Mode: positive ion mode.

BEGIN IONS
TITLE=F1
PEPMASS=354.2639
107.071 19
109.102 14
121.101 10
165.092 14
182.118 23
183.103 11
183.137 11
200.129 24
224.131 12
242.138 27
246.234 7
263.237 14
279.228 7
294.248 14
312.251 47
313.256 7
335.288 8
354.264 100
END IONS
The ion is C20H36NO4+. Eluted at 375 s.

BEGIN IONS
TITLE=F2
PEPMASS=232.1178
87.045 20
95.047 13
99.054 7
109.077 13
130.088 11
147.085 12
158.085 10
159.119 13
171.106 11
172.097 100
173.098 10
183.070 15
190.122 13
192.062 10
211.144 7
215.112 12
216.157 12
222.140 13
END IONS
The ion is C10H18NO5+. This scan alone may not settle the call. Much of the strong signal is not assigned to this ion. Eluted at 379 s.

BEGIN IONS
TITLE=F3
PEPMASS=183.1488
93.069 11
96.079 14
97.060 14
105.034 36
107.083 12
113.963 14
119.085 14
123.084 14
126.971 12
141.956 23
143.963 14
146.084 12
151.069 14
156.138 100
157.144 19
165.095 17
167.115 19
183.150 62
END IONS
Ion formula probably C10H19N2O+. This scan alone may not settle the call. Eluted at 380 s.

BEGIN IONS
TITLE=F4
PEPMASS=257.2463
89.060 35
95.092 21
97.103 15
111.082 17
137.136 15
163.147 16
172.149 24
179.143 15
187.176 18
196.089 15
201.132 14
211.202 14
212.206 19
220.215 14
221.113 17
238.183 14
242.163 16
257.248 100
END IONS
Ion formula probably C16H33O2+. This scan alone may not settle the call. Much of the strong signal is not assigned to this ion. Eluted at 380 s.

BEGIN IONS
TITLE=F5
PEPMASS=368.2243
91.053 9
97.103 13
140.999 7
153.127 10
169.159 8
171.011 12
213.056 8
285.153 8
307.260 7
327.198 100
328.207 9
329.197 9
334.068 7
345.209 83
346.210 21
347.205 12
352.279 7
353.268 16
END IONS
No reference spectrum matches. Formula: undetermined. Eluted at 380 s.

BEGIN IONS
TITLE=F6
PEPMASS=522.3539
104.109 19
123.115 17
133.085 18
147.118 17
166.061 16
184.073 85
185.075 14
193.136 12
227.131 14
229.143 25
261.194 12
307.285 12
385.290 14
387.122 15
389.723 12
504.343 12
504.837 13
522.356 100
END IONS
Ion formula probably C26H53NO7P+. This scan alone may not settle the call. Eluted at 381 s.

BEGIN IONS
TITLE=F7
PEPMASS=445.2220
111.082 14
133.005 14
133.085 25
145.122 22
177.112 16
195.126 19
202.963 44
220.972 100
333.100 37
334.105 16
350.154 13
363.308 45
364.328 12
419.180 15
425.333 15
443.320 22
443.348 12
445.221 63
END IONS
[M+Na]+ of C20H38O7S; best candidate, uncertain: Docusate, CCCCC(CC)COC(=O)CC(C(=O)OCC(CC)CCCC)S(=O)(=O)O. Class: Fatty Acyls. Eluted at 387 s.
Fragment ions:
m/z 133.085 C6H13O3+
m/z 145.122 C8H17O2+
m/z 177.112 C8H17O4+
m/z 202.963 C4H4NaO6S+
m/z 220.972 C4H6NaO7S+
m/z 333.100 C12H22NaO7S+
m/z 445.221 precursor
Structure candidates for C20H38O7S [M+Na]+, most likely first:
Docusate, CCCCC(CC)COC(=O)CC(C(=O)OCC(CC)CCCC)S(=O)(=O)O: 56%
something else: 44%

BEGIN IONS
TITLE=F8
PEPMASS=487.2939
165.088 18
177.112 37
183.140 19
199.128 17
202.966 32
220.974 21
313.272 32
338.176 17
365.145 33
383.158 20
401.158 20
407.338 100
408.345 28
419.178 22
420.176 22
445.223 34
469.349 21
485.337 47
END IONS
Ion formula probably C22H47O9S+. This scan alone may not settle the call. Much of the strong signal is not assigned to this ion. Eluted at 390 s.

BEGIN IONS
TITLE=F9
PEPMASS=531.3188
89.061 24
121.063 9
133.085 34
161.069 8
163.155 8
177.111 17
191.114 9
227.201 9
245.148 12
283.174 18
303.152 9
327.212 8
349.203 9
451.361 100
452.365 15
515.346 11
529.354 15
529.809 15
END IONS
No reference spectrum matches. Formula: undetermined. Precursor loses SO3 to 451.361. Small ions: 163.155 C6H19N4O+. Eluted at 391 s.

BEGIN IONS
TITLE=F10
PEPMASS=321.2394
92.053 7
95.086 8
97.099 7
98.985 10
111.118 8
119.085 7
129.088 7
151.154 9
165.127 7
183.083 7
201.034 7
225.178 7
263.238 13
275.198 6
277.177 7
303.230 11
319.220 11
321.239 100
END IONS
Ion formula probably C18H34NaO3+. This spectrum alone may not be enough to confirm it. Eluted at 394 s.

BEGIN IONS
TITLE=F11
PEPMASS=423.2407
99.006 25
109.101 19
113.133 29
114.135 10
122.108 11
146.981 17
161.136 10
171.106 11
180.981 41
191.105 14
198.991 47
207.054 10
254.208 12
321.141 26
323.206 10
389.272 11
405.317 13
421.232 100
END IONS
Ion formula probably C20H39O7S+. Eluted at 394 s.

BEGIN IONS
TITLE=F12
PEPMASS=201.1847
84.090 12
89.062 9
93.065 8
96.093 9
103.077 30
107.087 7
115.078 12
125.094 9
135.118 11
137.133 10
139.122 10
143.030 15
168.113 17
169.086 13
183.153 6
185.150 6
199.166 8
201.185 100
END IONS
Ion C12H25O2+, likely [M+H]+ of C12H24O2; structure open. Eluted at 395 s.

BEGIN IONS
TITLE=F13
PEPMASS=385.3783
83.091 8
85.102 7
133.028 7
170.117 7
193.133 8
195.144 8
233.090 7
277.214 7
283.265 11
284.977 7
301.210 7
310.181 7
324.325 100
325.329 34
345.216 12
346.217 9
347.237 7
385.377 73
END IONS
Ion formula probably C23H49N2O2+. This scan alone may not settle the call. Eluted at 397 s.
Fragment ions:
m/z 85.102 C6H13+
m/z 170.117 C9H16NO2+
m/z 283.265 C18H35O2+
m/z 324.325 C21H42NO+ (C2H7NO lost)
m/z 385.377 precursor
Structure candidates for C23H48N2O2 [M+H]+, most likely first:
N,N-dimethyl-3-(octadecanoylamino)propan-1-amine oxide, CCCCCCCCCCCCCCCCCC(=O)NCCC[N+](C)(C)[O-]: 31%
something else: 69%

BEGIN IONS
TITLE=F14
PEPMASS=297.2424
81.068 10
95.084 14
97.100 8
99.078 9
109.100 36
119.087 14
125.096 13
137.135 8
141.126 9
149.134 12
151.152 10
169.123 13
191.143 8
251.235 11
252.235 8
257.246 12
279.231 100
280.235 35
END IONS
The ion is C18H33O3+. This scan alone may not settle the call. Eluted at 398 s.
Fragment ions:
m/z 125.096 C8H13O+
m/z 141.126 C9H17O+
m/z 169.123 C10H17O2+
m/z 279.231 C18H31O2+ (H2O lost)

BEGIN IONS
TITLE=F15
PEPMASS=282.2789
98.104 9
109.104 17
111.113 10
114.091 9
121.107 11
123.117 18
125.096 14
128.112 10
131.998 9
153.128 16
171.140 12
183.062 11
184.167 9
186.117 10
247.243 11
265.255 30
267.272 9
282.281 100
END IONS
The ion is C18H36NO+. Eluted at 454 s.

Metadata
Listed for the study as a whole: Homo sapiens, environmental samples
Acquired on: maXis
Preparation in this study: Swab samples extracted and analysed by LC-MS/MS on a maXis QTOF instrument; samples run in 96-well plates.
Run details: material: house floor surface
Project: Amazon skin and environmental samples
Keywords: Amazon, skin, environment
